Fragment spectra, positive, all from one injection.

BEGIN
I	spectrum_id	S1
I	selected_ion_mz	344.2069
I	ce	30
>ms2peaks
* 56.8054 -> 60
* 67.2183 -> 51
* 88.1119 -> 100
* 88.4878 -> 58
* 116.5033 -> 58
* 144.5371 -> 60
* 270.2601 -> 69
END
Tentative composition C17H30NO6+. A better scan would help confirm this. Much of the strong signal is not assigned to this ion. It comes off at 195 s.

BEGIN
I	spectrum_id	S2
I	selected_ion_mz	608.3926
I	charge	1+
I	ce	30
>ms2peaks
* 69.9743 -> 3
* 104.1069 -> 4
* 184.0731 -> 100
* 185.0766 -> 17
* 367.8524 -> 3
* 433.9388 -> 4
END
Fragment formulas: 184.0731 C5H15NO4P+, 104.1069 C5H14NO+. C30H59NO9P+; most likely C30H58NO9P as [M+H]+. No structure assigned. Class: Glycerophospholipids. (p = 0.84). It comes off at 195 s.

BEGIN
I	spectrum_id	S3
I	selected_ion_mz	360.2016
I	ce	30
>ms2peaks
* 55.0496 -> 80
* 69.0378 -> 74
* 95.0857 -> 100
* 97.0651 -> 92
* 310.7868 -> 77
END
Ion formula C17H30NO7+; adduct and structure open. Another ion of the same compound would help confirm this. The spectrum may be mixed. It comes off at 195 s.

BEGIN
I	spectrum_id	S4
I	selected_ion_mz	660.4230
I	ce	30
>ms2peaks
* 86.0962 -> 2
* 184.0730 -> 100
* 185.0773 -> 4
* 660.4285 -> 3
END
A weak lead: PS 28:1, C34H64NO10P, [M+H-H2O]+. A better scan would help confirm this. (p = 0.66). It comes off at 195 s.

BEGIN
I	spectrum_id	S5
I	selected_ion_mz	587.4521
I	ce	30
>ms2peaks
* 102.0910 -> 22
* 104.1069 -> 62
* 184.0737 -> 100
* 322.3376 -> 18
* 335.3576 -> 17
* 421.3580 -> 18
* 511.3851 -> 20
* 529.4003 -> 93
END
Fragments with one fitting formula: 104.1069 C5H14NO+, 102.0910 C5H12NO+. Commonly read as 104.1069 (choline), though other structures fit. No formula scored well. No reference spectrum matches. It comes off at 195 s.

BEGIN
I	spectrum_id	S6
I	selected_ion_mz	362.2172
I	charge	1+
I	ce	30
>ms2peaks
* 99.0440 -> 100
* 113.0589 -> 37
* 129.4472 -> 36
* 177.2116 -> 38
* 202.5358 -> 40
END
Main product ions: 113.0589 C6H9O2+, 99.0440 C5H7O2+. Tentative composition C17H32NO7+. (p = 0.81). It comes off at 194 s.
Chance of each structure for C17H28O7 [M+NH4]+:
- [6-oxo-6-(2-prop-2-enoyloxyethoxy)hexyl] 6-hydroxyhexanoate, C=CC(=O)OCCOC(=O)CCCCCOC(=O)CCCCCO: 0.09
- C=CC(=O)OCCOCC(C)OCC(C)OCCOC(=O)C(=C)C: 0.03
- something else: 0.88

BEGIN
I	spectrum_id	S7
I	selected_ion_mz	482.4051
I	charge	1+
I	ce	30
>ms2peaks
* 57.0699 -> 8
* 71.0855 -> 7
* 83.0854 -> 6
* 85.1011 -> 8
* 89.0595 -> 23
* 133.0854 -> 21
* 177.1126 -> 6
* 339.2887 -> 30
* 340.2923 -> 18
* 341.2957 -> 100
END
Ion formula C25H56NO7+; adduct and structure open. A better scan would help confirm this. Much of the strong signal is not assigned to this ion. The spectrum may be mixed. It comes off at 194 s.

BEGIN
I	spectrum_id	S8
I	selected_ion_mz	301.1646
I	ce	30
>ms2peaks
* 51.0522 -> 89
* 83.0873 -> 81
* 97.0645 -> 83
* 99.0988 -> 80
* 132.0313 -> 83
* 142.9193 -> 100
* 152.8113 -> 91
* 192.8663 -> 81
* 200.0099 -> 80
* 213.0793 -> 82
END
Tentative composition C15H25O6+. Another ion of the same compound would help confirm this. Much of the strong signal is not assigned to this ion. It comes off at 195 s.

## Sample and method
Organism or sample type: Caenorhabditis elegans
Acquired on: Thermo Orbitrap ID-X Tribrid
Study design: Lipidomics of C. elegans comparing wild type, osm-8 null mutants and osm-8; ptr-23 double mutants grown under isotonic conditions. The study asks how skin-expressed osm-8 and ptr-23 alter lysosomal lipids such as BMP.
Material: whole worms (day 1 adults)
Time: day 1 adult
Medium: NGM plates with OP50, 51 mM NaCl
Method: positive mode lipidomics, C18
Genotype: wild type
Title: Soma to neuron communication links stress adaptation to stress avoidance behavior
